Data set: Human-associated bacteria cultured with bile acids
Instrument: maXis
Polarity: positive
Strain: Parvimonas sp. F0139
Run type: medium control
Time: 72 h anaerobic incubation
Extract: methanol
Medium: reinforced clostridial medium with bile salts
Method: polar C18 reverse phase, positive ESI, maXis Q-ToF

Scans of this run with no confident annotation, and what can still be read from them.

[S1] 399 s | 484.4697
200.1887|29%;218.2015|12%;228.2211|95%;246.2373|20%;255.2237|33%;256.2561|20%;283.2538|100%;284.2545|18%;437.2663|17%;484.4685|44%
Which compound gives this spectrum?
Ion formula probably C30H62NO3+. A better scan would help confirm this. Much of the strong signal is not assigned to this ion.

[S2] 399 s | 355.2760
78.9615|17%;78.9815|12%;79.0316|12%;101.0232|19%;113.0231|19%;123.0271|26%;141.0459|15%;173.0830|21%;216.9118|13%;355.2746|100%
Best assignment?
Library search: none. No formula scored well. Small ions: 113.0231 C5H5O3+, 101.0232 C4H5O3+.

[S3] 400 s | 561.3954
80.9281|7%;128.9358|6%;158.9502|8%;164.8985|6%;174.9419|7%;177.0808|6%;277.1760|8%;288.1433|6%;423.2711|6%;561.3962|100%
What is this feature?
Ion formula probably C28H58NaO9+. A better scan would help confirm this.

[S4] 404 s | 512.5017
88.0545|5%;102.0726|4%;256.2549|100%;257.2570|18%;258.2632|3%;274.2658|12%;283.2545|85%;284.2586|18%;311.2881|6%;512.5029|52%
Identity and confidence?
The ion is C32H66NO3+. A better scan would help confirm this. Much of the strong signal is not assigned to this ion.

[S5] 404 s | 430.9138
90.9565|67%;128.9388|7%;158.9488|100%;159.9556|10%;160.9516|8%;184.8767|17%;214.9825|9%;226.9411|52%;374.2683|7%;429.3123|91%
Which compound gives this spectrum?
Reads as inorganic or metal-containing ion.

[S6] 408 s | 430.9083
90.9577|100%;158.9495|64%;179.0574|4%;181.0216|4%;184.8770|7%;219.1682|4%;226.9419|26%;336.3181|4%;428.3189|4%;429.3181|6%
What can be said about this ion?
Reads as inorganic or metal-containing ion.

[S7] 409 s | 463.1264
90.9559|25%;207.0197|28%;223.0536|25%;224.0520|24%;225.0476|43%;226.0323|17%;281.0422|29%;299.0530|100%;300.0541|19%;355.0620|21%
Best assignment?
Reads as siloxane background ion. A better scan would help confirm this.

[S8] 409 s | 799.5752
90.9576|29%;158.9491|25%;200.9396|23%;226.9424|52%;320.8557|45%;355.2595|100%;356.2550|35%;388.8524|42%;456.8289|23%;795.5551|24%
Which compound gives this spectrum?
Ion formula probably C48H79O9+. A better scan would help confirm this. Much of the strong signal is not assigned to this ion.

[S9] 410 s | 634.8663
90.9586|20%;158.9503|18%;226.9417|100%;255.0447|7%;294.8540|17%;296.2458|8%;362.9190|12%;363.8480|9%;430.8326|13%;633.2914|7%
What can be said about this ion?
Reads as inorganic or metal-containing ion.

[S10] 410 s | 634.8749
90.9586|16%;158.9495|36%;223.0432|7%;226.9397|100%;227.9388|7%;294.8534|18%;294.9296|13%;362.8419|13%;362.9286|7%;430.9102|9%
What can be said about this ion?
Reads as inorganic or metal-containing ion.

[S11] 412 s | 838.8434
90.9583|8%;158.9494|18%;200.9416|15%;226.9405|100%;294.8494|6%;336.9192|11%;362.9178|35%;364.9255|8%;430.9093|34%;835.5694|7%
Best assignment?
Likely salt cluster ion: C12H12O24Na13+. A better scan would help confirm this.

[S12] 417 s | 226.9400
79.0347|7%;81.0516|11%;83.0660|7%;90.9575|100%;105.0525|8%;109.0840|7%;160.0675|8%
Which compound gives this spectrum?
Ion formula probably C8HCl2N2O2+. A better scan would help confirm this.

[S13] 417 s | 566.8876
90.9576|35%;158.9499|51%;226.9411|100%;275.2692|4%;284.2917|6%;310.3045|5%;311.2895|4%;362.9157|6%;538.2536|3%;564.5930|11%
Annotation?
Reads as inorganic or metal-containing ion.

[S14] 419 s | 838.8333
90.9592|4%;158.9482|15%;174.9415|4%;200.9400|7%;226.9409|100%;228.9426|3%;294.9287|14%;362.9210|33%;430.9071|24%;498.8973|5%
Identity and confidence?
Likely salt cluster ion: C12H8O20F6Na11+. A better scan would help confirm this.

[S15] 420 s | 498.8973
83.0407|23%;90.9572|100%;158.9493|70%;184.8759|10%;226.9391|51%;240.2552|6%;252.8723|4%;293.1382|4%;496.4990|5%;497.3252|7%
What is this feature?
Reads as inorganic or metal-containing ion.

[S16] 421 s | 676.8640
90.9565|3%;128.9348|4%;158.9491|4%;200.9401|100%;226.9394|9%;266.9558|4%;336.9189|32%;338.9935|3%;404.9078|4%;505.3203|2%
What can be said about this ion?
Reads as inorganic or metal-containing ion.

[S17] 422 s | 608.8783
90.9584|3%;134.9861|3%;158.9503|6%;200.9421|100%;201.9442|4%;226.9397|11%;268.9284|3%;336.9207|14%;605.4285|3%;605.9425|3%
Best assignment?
Reads as inorganic or metal-containing ion.
